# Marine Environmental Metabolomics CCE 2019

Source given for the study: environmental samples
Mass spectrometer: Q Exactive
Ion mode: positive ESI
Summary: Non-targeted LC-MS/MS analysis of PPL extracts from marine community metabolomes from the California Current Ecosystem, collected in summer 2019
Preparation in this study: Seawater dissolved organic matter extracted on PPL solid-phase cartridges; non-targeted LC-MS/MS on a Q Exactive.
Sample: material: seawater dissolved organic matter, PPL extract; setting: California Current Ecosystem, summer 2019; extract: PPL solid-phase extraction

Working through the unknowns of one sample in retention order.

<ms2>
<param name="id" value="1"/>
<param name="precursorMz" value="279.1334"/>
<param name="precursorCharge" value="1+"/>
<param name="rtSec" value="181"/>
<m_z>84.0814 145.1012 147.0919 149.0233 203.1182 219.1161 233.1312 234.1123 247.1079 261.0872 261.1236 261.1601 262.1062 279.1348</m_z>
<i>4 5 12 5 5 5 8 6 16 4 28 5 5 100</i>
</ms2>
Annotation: Ion C14H19N2O4+, likely [M+H]+ of C14H18N2O4; structure open. Confidence 0.77.
Peak formulas, by exact mass: 279.1348 precursor | 261.1236 C14H17N2O3+ loss of H2O | 247.1079 C13H15N2O3+ loss of CH4O | 234.1123 C13H16NO3+ loss of CH3NO | 203.1182 C12H15N2O+ loss of C2H4O3 | 149.0233 C8H5O3+ | 147.0919 C9H11N2+ | 145.1012 C11H13+ | 84.0814 C5H10N+

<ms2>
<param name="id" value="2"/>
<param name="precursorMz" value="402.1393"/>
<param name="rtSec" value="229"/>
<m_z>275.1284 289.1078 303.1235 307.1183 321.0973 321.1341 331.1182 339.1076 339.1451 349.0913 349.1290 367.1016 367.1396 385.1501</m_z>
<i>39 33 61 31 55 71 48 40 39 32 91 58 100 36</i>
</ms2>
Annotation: Ion C17H24NO10+, likely [M+NH4]+ of C17H20O10; structure open. Confidence 0.93.
Peak formulas, by exact mass: 339.1076 C16H19O8+ loss of CH5NO2 | 321.0973 C16H17O7+ loss of CH7NO3 | 307.1183 C16H19O6+ loss of CH5NO4 | 289.1078 C16H17O5+ | 275.1284 C16H19O4+

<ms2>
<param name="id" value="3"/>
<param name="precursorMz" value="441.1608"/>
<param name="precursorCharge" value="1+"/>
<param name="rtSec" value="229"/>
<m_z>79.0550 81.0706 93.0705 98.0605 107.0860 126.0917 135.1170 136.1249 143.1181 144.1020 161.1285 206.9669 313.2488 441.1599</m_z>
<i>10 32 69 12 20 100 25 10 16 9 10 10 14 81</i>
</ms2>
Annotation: By mass alone: 161.1285 C7H17N2O2+, 144.1020 C7H14NO2+, 143.1181 C7H15N2O+, 135.1170 C10H15+, 126.0917 C7H12NO+, 107.0860 C8H11+, 98.0605 C5H8NO+, 93.0705 C7H9+, 81.0706 C6H9+. No confident formula. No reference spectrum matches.

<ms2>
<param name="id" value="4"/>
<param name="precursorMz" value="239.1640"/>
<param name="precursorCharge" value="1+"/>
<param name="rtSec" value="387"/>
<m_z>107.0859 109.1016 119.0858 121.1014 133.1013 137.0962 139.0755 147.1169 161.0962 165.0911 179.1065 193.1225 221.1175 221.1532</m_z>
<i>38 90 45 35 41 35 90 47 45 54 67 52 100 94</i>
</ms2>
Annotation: The ion is C14H23O3+. Confidence 0.99.
Peak formulas, by exact mass: 193.1225 C12H17O2+ loss of C2H6O | 179.1065 C11H15O2+ loss of C3H8O | 165.0911 C10H13O2+ loss of C4H10O | 161.0962 C11H13O+ loss of C3H10O2 | 147.1169 C11H15+ loss of C3H8O3 | 139.0755 C8H11O2+ | 137.0962 C9H13O+ | 121.1014 C9H13+ | 119.0858 C9H11+ | 109.1016 C8H13+ | 107.0859 C8H11+

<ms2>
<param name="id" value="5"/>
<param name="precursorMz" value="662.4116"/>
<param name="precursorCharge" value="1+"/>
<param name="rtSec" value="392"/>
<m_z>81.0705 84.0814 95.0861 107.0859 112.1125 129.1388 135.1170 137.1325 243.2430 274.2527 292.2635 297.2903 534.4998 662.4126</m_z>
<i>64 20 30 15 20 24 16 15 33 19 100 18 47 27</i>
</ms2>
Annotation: By mass alone: 137.1325 C10H17+, 135.1170 C10H15+, 129.1388 C7H17N2+, 112.1125 C7H14N+, 107.0859 C8H11+, 95.0861 C7H11+, 84.0814 C5H10N+, 81.0705 C6H9+. Often a marker: 84.0814 (lysine or pipecolate immonium); isomers are possible. No confident formula. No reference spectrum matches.

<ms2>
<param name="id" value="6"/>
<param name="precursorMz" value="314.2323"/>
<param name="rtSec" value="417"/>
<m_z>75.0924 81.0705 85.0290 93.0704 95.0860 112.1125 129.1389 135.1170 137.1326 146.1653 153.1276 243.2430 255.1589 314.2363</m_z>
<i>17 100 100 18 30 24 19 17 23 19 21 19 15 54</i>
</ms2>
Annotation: Losses from the precursor: C3H9N to 255.1589. Ranked ion formulas (unconfirmed): C17H32NO4+ (score 0.62, explains 59%). Under C17H32NO4+: assigned ions: 255.1589 C14H23O4+, 153.1276 C10H17O+, 137.1326 C10H17+, 135.1170 C10H15+, 112.1125 C7H14N+, 95.0860 C7H11+, 93.0704 C7H9+, 85.0290 C4H5O2+, 81.0705 C6H9+. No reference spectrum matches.

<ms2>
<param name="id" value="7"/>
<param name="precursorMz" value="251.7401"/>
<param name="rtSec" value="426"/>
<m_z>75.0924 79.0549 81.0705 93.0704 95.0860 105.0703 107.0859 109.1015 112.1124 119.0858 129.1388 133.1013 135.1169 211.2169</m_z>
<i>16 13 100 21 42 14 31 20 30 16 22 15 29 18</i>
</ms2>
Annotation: No confident formula. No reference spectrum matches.

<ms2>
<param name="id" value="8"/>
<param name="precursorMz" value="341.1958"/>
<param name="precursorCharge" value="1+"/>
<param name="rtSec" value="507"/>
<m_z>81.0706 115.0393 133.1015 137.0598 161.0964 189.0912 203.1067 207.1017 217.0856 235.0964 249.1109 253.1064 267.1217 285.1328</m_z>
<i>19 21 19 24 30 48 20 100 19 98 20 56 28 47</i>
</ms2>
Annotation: Ion C18H29O6+, likely [M+H]+ of C18H28O6; structure open. Confidence 0.72.
Peak formulas, by exact mass: 207.1017 C12H15O3+ | 161.0964 C11H13O+ | 137.0598 C8H9O2+ | 115.0393 C5H7O3+ | 81.0706 C6H9+

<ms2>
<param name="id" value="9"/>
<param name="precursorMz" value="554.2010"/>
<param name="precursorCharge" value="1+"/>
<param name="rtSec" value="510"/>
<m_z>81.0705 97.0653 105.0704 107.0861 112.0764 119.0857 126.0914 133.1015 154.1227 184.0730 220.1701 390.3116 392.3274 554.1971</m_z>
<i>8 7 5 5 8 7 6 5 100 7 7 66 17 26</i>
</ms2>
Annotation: By mass alone: 154.1227 C9H16NO+, 126.0914 C7H12NO+, 119.0857 C9H11+, 112.0764 C6H10NO+, 107.0861 C8H11+, 97.0653 C6H9O+, 81.0705 C6H9+. No confident formula. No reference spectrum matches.

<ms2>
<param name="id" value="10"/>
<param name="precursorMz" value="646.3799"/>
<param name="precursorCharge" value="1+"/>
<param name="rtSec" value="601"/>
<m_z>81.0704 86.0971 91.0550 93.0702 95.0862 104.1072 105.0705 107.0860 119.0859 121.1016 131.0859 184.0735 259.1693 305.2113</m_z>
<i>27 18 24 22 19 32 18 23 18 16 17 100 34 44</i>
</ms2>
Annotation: By mass alone: 131.0859 C10H11+, 121.1016 C9H13+, 119.0859 C9H11+, 107.0860 C8H11+, 105.0705 C8H9+, 104.1072 C5H14NO+, 95.0862 C7H11+, 93.0702 C7H9+, 86.0971 C5H12N+, 81.0704 C6H9+. Often a marker: 104.1072 (choline); isomers are possible. No confident formula. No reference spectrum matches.

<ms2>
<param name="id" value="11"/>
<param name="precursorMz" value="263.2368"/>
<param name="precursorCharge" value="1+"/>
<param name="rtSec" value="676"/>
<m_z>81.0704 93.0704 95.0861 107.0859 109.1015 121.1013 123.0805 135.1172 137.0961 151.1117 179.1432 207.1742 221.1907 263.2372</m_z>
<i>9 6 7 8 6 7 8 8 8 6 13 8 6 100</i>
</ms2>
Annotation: Losses from the precursor: C3H6 to 221.1907, C4H8 to 207.1742. By mass alone: 137.0961 C9H13O+, 135.1172 C10H15+, 123.0805 C8H11O+, 121.1013 C9H13+, 109.1015 C8H13+, 107.0859 C8H11+, 95.0861 C7H11+, 93.0704 C7H9+, 81.0704 C6H9+. No confident formula. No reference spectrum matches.

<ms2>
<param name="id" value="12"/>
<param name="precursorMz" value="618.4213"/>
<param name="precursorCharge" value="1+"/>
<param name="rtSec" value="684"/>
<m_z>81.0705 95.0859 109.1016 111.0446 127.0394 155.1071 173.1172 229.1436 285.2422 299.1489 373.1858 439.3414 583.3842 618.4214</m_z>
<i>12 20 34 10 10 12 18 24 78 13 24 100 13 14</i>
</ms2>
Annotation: Ion C32H60NO10+, likely [M+NH4]+ of C32H56O10; structure open. Confidence 0.98.
Peak formulas, by exact mass: 618.4214 precursor | 583.3842 C32H55O9+ loss of H2O + NH3 | 373.1858 C18H29O8+ | 299.1489 C15H23O6+ | 229.1436 C12H21O4+ | 173.1172 C9H17O3+ | 155.1071 C9H15O2+ | 127.0394 C6H7O3+ | 111.0446 C6H7O2+ | 109.1016 C8H13+ | 95.0859 C7H11+ | 81.0705 C6H9+

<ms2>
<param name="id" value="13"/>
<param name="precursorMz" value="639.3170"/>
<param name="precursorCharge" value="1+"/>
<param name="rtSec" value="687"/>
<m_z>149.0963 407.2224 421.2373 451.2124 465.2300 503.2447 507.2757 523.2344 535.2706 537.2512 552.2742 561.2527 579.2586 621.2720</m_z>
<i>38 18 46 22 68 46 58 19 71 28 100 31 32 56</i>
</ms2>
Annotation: Tentative composition C37H43N4O6+. Confidence 0.73.
Peak formulas, by exact mass: 552.2742 C33H36N4O4+• | 537.2512 C32H33N4O4+ | 535.2706 C33H35N4O3+ | 523.2344 C31H31N4O4+ | 465.2300 C29H29N4O2+ | 451.2124 C27H31O6+ | 421.2373 C25H31N3O3+• | 407.2224 C26H31O4+ | 149.0963 C10H13O+

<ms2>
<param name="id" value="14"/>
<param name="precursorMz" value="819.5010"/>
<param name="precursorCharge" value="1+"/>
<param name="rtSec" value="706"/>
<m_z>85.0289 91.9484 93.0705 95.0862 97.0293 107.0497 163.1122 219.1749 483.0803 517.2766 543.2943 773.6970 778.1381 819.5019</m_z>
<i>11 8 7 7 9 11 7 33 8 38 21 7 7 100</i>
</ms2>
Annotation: By mass alone: 163.1122 C11H15O+, 107.0497 C7H7O+, 95.0862 C7H11+, 93.0705 C7H9+, 85.0289 C4H5O2+. No confident formula. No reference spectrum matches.

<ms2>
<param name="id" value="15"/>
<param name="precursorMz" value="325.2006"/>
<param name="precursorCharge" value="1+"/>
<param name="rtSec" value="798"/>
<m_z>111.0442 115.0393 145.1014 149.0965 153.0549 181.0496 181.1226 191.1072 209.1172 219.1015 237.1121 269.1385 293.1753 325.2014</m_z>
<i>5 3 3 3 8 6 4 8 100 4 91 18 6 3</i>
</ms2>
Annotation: Ion C18H29O5+, likely [M+H]+ of C18H28O5; structure open. Confidence 0.83.
Peak formulas, by exact mass: 325.2014 precursor | 293.1753 C17H25O4+ loss of CH4O | 269.1385 C14H21O5+ loss of C4H8 | 237.1121 C13H17O4+ loss of C5H12O | 209.1172 C12H17O3+ | 191.1072 C12H15O2+ | 181.0496 C9H9O4+ | 153.0549 C8H9O3+ | 111.0442 C6H7O2+
